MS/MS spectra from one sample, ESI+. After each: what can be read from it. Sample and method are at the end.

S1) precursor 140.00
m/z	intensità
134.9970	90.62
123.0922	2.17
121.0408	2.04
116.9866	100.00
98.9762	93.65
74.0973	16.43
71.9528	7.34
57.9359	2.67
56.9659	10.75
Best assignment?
Likely inorganic or metal-containing ion. Confidence 0.80. Retention time: 511 s.

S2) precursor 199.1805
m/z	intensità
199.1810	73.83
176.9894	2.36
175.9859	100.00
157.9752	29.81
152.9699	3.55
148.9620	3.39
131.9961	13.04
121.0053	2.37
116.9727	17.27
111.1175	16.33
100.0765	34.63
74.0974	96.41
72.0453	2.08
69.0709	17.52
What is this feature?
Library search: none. No formula scored well. Low-mass fragments fit 111.1175 C8H15+, 100.0765 C5H10NO+, 74.0974 C4H12N+. Retention time: 509 s.

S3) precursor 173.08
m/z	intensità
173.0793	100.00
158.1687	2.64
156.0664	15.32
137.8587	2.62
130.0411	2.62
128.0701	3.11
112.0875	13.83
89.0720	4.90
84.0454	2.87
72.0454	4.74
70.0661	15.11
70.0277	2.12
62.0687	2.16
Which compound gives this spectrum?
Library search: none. No formula scored well. Low-mass fragments fit 112.0875 C5H10N3+, 70.0661 C4H8N+. Commonly read as 70.0661 (proline immonium), though other structures fit. Retention time: 508 s.

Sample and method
Species: Rhodospirillales_bacterium
MS platform: Q Exactive
Preparation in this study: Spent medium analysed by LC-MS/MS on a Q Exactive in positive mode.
Sample: material: spent medium; method: Q Exactive, positive mode, LC-MS/MS; treatment: bacterial isolate incubation in plant exudates; strain: URHD0017
Title: Avena isolates exudates uptake
MassIVE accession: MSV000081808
